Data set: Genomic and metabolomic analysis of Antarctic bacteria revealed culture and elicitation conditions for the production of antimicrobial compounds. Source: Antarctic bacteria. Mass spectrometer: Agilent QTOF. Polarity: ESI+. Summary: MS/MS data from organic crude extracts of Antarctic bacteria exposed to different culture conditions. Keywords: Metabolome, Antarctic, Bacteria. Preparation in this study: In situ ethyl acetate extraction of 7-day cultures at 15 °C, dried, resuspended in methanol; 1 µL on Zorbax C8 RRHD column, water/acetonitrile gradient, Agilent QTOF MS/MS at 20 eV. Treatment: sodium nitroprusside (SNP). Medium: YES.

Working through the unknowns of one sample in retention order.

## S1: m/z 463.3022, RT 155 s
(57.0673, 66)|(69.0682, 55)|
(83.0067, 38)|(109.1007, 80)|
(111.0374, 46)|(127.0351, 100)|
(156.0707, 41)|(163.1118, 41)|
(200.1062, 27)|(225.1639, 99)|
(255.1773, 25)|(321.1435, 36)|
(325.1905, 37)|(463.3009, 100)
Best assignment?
Tentative composition C25H44NaO6+. A better scan would help confirm this.

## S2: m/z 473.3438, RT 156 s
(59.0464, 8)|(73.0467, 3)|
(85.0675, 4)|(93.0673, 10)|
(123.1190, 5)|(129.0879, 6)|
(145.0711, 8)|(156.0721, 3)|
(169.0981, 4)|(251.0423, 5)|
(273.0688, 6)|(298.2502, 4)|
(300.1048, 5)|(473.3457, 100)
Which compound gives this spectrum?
Tentative composition C24H50NaO7+. This ion alone may not settle the call.

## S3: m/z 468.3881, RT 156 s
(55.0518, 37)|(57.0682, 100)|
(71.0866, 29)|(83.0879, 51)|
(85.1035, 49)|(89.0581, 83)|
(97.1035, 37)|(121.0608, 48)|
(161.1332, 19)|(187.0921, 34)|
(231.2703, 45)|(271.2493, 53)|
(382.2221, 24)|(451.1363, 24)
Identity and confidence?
Ion formula C24H54NO7+; adduct and structure open. A better scan would help confirm this. Some main peaks are unassigned, so the spectrum may be mixed.

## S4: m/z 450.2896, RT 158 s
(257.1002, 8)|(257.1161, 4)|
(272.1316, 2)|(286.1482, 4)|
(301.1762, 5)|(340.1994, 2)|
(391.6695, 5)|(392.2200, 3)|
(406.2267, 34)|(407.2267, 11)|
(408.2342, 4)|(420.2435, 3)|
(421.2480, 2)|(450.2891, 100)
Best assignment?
Fragments: 420.2435 C29H30N3+, 406.2267 C28H28N3+. Tentative composition C31H36N3+.

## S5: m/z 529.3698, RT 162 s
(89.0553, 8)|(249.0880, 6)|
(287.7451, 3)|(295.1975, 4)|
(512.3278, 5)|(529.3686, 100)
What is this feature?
Tentative composition C29H53O8+. This ion alone may not settle the call.

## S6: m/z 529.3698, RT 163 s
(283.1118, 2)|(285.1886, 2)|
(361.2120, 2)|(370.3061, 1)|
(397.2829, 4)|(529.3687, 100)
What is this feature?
Tentative composition C29H53O8+. This ion alone may not settle the call.

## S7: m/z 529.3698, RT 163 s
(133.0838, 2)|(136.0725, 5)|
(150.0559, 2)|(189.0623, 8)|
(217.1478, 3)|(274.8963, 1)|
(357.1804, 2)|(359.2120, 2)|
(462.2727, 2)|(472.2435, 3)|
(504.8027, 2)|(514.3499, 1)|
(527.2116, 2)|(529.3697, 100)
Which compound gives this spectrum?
Tentative composition C29H53O8+. This ion alone may not settle the call.

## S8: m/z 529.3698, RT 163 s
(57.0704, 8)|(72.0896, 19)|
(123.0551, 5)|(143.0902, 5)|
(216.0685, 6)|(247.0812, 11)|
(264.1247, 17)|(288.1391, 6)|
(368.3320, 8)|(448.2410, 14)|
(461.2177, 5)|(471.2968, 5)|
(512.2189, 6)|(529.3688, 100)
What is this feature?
Tentative composition C29H53O8+. This ion alone may not settle the call.

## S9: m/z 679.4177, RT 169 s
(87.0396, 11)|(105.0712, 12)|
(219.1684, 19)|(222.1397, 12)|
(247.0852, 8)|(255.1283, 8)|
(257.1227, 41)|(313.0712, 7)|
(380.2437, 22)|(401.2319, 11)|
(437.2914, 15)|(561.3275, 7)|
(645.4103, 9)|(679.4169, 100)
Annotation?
[M+Na]+ of C39H60O8; best candidate, uncertain: CC(C)(C)c1cc(CCC(=O)OCC(CO)(CO)COC(=O)CCc2cc(C(C)(C)C)c(O)c(C(C)(C)C)c2)cc(C(C)(C)C)c1O. This ion alone may not settle the call.

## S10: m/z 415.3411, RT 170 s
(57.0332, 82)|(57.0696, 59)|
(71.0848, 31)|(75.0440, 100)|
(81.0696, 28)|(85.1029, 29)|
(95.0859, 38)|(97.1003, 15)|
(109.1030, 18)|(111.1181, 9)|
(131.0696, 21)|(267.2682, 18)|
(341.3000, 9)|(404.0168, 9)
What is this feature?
Ion C24H47O5+, likely [M+H]+ of C24H46O5; structure open. Likely class: Glycerolipids.
Candidates for C24H48O6 [M+H-H2O]+, with the chance of each: 3-(2,3-Dihydroxypropoxy)-2-hydroxypropyl stearate, CCCCCCCCCCCCCCCCCC(=O)OCC(O)COCC(O)CO, p=0.11 | [2-(2,3-dihydroxypropoxy)-3-hydroxypropyl] octadecanoate, CCCCCCCCCCCCCCCCCC(=O)OCC(CO)OCC(O)CO, p=0.03 | not listed, p=0.86

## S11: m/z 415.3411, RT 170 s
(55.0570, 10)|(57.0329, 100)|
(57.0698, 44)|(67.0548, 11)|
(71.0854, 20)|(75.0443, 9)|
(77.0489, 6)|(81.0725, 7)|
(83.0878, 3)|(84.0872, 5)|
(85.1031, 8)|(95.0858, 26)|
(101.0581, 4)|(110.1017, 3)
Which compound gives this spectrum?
Fragments: 95.0858 C7H11+, 71.0854 C5H11+, 57.0698 C4H9+, 57.0329 C3H5O+. Ion C24H47O5+, likely [M+H]+ of C24H46O5; structure open. Likely class: Glycerolipids.
Candidates for C24H48O6 [M+H-H2O]+, with the chance of each: 3-(2,3-Dihydroxypropoxy)-2-hydroxypropyl stearate, CCCCCCCCCCCCCCCCCC(=O)OCC(O)COCC(O)CO, p=0.11 | [2-(2,3-dihydroxypropoxy)-3-hydroxypropyl] octadecanoate, CCCCCCCCCCCCCCCCCC(=O)OCC(CO)OCC(O)CO, p=0.03 | not listed, p=0.86

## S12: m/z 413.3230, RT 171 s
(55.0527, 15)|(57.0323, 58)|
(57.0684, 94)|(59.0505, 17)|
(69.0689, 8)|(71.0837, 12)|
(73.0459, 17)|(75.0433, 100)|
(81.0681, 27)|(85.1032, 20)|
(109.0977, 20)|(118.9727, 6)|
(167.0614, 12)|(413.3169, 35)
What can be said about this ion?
Ion formula C24H45O5+; adduct and structure open. A better scan would help confirm this.

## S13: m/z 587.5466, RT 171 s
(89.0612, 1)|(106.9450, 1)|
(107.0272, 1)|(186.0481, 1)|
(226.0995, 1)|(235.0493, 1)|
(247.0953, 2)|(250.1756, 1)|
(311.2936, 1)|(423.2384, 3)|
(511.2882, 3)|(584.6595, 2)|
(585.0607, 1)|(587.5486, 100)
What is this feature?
Ion formula C36H72N2NaO2+; adduct and structure open. This ion alone may not settle the call.

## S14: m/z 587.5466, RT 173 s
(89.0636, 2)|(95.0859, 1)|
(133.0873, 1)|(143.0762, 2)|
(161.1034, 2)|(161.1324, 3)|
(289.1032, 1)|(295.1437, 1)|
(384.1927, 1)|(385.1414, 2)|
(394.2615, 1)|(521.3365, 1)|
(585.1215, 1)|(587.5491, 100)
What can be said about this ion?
Ion formula C36H72N2NaO2+; adduct and structure open. This ion alone may not settle the call.

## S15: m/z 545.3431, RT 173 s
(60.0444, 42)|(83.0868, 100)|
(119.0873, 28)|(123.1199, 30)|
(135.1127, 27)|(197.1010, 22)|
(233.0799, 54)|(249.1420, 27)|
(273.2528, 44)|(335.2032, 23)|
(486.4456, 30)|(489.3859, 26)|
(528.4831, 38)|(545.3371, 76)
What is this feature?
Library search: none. No formula scored well. Low-mass fragments fit 83.0868 C6H11+, 60.0444 C2H6NO+.

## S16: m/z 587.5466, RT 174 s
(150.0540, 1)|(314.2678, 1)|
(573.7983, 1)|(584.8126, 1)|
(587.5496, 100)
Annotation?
Ion formula C36H72N2NaO2+; adduct and structure open. This ion alone may not settle the call.

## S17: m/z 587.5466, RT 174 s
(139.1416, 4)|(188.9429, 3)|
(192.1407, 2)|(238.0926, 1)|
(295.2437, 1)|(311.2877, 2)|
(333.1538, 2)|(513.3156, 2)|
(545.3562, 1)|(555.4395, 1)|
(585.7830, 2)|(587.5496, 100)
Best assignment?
Ion formula C36H72N2NaO2+; adduct and structure open. This ion alone may not settle the call.

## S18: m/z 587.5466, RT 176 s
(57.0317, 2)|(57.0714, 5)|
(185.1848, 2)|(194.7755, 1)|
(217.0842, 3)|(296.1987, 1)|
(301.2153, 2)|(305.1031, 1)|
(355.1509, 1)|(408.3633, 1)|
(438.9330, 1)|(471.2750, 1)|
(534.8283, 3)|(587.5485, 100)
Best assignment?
Tentative composition C36H72N2NaO2+. This ion alone may not settle the call.

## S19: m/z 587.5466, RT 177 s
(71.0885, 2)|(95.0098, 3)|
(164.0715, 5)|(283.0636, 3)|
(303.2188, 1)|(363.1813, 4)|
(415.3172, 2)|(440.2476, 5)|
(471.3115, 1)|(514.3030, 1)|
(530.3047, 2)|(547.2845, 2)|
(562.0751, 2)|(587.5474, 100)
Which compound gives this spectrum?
Tentative composition C36H72N2NaO2+. This ion alone may not settle the call.

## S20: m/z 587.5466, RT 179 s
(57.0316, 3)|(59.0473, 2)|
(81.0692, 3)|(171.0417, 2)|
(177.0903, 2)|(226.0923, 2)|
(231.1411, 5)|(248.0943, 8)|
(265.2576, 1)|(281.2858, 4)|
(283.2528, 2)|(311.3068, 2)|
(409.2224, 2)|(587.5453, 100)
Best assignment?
Tentative composition C36H72N2NaO2+. This ion alone may not settle the call.

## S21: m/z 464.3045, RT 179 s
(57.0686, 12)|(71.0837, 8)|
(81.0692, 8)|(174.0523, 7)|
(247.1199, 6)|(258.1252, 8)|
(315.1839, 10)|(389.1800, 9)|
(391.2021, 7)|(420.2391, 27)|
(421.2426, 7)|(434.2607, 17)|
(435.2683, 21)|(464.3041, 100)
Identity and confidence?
Main product ions: 434.2607 C30H32N3+, 420.2391 C29H30N3+. Ion C32H38N3+, likely [M+H]+ of C32H37N3; structure open.
Candidates for C32H37N3 [M+H]+, with the chance of each: CCN(CC)c1ccc(-c2cc(-c3ccc(C)cc3)cc(-c3ccc(N(CC)CC)cc3)n2)cc1, p=0.05 | CCN=C1C=CC(=C(c2ccc(N(C)CC)cc2)c2ccc(N(CC)CC)cc2)c2ccccc21, p=0.04 | CCn1c(C)c(C)c2c(-c3cc4c5c(c3)CCCN5CCC4)c(-c3ccc(N(C)C)cc3)ccc21, p=0.03 | not listed, p=0.88

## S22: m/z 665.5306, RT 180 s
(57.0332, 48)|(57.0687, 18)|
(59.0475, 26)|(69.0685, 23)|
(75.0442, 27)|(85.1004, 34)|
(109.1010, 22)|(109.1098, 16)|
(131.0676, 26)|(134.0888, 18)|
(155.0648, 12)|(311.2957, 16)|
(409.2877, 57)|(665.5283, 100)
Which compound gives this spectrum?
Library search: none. No formula scored well. Low-mass fragments fit 85.1004 C6H13+, 75.0442 C3H7O2+, 69.0685 C5H9+, 59.0475 C3H7O+, 57.0332 C3H5O+.

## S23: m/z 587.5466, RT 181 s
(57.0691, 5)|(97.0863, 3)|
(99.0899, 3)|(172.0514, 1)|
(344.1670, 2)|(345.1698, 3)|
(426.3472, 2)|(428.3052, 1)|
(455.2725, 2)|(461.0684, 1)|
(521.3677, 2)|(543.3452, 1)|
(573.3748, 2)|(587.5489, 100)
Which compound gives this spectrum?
Tentative composition C36H72N2NaO2+. This ion alone may not settle the call.

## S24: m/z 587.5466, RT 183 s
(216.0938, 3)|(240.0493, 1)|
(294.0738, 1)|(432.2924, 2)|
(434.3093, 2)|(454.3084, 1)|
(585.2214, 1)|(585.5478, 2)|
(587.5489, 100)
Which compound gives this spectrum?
Ion formula C36H72N2NaO2+; adduct and structure open. This ion alone may not settle the call.

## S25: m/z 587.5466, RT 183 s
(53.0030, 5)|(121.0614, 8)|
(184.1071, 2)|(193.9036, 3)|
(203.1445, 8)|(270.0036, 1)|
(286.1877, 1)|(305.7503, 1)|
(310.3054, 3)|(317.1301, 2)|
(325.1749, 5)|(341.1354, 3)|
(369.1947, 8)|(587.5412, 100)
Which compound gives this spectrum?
Ion formula C36H72N2NaO2+; adduct and structure open. This ion alone may not settle the call.

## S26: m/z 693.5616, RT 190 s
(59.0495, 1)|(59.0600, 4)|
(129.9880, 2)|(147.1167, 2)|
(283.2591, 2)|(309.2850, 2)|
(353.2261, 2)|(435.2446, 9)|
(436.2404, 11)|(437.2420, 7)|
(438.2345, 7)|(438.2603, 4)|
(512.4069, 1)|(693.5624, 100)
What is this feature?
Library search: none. No formula scored well. Low-mass fragments fit 147.1167 C11H15+, 59.0600 C2H7N2+, 59.0495 C3H7O+.

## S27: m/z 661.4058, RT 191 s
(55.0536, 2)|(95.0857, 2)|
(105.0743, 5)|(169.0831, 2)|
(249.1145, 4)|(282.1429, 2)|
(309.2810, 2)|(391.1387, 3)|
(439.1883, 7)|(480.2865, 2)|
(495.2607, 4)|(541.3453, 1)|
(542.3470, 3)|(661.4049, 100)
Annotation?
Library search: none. No formula scored well. Low-mass fragments fit 95.0857 C7H11+, 55.0536 C4H7+.

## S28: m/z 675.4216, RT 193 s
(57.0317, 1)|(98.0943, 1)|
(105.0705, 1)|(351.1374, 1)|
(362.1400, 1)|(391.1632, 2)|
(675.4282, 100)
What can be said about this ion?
Tentative composition C40H60NaO7+. A better scan would help confirm this.

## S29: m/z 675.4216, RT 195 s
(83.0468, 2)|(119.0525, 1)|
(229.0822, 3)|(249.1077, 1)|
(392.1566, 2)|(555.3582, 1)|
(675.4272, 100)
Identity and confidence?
Ion C40H60NaO7+, likely [M+Na]+ of C40H60O7; structure open. A better scan would help confirm this.
